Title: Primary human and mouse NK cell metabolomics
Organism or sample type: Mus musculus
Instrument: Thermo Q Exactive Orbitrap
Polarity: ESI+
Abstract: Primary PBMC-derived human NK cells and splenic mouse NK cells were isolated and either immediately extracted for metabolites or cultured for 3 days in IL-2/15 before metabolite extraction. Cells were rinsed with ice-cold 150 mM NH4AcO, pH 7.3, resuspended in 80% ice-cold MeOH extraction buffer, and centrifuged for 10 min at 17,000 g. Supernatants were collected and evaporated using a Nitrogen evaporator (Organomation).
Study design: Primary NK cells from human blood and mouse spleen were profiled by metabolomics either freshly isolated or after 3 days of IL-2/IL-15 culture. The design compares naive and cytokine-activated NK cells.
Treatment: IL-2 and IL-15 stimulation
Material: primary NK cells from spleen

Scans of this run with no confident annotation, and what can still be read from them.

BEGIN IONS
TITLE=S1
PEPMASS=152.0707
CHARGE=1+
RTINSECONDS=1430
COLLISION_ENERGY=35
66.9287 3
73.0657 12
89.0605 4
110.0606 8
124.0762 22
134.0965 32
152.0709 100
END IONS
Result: Ion formula C8H10NO2+; adduct and structure open. The spectrum may be mixed.

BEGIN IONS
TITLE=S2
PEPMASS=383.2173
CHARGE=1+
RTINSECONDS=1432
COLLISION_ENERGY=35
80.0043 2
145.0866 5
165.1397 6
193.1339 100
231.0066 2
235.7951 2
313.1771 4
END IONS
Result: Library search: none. Tentative formulas, best first: C19H31N2O6+ (79% of fragment height); C17H36O7P+ (86% of fragment height).

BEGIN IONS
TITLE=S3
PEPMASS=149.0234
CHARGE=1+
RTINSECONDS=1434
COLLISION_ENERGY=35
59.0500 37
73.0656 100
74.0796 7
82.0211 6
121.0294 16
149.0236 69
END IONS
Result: Tentative composition C8H5O3+. Some main peaks are unassigned, so the spectrum may be mixed. The spectrum may be mixed.

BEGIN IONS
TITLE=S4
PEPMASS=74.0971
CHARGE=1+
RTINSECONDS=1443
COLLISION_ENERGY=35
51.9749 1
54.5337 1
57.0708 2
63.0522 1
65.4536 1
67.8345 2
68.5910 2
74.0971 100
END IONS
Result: Tentative composition C4H12N+.

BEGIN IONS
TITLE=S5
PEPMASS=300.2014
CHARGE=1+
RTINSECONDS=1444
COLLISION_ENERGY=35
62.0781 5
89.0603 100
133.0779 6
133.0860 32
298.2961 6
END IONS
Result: [M+NH4]+ of C12H26O7; probably Hexaethylene glycol, OCCOCCOCCOCCOCCOCCO or a near isomer. Estimated probability 0.78.
Candidates for C12H26O7 [M+NH4]+, with the chance of each: Hexaethylene glycol, OCCOCCOCCOCCOCCOCCO: 0.48 | not listed: 0.52
Peak assignments: 89.0603 C4H9O2+ | 133.0860 C6H13O3+

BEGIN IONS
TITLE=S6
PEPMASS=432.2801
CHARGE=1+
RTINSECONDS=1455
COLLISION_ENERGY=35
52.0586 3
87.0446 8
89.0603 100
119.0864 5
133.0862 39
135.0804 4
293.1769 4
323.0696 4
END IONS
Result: [M+NH4]+ of C18H38O10, probably Nonaethylene glycol, OCCOCCOCCOCCOCCOCCOCCOCCOCCO. Likely class: Organooxygen compounds. Estimated probability 0.84.
Candidates for C18H38O10 [M+NH4]+, with the chance of each: Nonaethylene glycol, OCCOCCOCCOCCOCCOCCOCCOCCOCCO: 0.84 | not listed: 0.16
Peak assignments: 87.0446 C4H7O2+ | 89.0603 C4H9O2+ | 119.0864 C9H11+ | 133.0862 C6H13O3+

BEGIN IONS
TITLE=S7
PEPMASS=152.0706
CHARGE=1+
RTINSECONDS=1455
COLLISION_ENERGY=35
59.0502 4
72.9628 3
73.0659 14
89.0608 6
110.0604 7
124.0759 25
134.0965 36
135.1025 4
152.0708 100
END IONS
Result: Ion formula C8H10NO2+; adduct and structure open. The spectrum may be mixed.

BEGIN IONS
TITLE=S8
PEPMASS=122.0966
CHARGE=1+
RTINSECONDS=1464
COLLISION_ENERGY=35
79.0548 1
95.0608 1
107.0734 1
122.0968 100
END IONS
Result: Ion C8H12N+, likely [M+H]+ of C8H11N; structure open. Estimated probability 0.78.
Candidates for C8H11N [M+H]+, with the chance of each: 2,5-Xylidine, Cc1ccc(C)c(N)c1: 0.34 | 3,5-Xylidine, Cc1cc(C)cc(N)c1: 0.11 | 2,4-Dimethylaniline, Cc1ccc(N)c(C)c1: 0.08 | 2,4,6-Trimethylpyridine, Cc1cc(C)nc(C)c1: 0.08 | not listed: 0.39
Peak assignments: 79.0548 C6H7+ (C2H5N lost) | 122.0968 C8H12N+ precursor

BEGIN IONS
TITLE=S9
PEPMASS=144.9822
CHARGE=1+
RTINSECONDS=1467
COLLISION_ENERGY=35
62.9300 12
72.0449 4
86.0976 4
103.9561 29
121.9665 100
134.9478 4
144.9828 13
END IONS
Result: Reads as inorganic or metal-containing ion. Estimated probability 0.80.

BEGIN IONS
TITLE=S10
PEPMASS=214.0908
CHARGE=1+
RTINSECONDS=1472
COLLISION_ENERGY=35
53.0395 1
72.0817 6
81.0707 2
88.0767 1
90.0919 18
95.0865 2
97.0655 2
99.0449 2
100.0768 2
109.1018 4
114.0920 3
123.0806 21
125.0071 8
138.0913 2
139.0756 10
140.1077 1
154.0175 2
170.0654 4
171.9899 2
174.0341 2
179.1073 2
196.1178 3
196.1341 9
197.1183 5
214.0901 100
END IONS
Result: Tentative composition C7H18NO4S+. What was isolated is the M+2 isotope of that ion. The spectrum may be mixed.

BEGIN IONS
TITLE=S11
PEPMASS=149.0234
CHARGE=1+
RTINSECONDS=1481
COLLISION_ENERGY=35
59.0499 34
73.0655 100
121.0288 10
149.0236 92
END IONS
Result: Tentative composition C8H5O3+. Some main peaks are unassigned, so the spectrum may be mixed.

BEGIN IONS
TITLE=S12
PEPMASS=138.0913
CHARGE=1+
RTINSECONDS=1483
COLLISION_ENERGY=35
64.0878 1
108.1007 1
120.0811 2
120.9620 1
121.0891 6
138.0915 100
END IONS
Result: Ion C8H12NO+, likely [M+H]+ of C8H11NO; structure open. Estimated probability 0.88.
Candidates for C8H11NO [M+H]+, with the chance of each: N-methyl-N-(2-methylphenyl)hydroxylamine, Cc1ccccc1N(C)O: 0.06 | C=C1CC[N+]2([O-])CCC=C12 (in silico): 0.05 | not listed: 0.89
Peak assignments: 120.0811 C8H10N+ (H2O lost) | 138.0915 C8H12NO+ precursor

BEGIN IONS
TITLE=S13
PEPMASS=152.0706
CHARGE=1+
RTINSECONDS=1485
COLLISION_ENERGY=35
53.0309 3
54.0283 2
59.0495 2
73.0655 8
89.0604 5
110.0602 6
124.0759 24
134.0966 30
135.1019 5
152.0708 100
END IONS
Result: Ion formula C8H10NO2+; adduct and structure open.

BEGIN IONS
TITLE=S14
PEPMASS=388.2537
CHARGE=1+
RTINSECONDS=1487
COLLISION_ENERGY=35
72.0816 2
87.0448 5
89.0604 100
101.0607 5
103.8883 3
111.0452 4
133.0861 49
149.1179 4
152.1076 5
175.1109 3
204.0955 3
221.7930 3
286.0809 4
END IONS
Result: [M+NH4]+ of C16H34O9, probably Octaethylene glycol, OCCOCCOCCOCCOCCOCCOCCOCCO. Likely class: Organooxygen compounds. Estimated probability 0.89.
Candidates for C16H34O9 [M+NH4]+, with the chance of each: Octaethylene glycol, OCCOCCOCCOCCOCCOCCOCCOCCO: 0.89 | not listed: 0.11
Peak assignments: 87.0448 C4H7O2+ | 89.0604 C4H9O2+ | 101.0607 C5H9O2+ | 111.0452 C6H7O2+ | 133.0861 C6H13O3+ | 152.1076 C9H14NO+

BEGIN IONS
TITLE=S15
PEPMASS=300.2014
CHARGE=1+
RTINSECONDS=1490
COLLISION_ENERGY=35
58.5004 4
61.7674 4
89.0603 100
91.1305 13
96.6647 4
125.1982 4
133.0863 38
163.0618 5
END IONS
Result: Tentative composition C12H30NO7+. Estimated probability 0.51.
Candidates for C12H26O7 [M+NH4]+, with the chance of each: Hexaethylene glycol, OCCOCCOCCOCCOCCOCCO: 0.48 | not listed: 0.52
Peak assignments: 89.0603 C4H9O2+ | 133.0863 C6H13O3+ | 163.0618 C6H11O5+
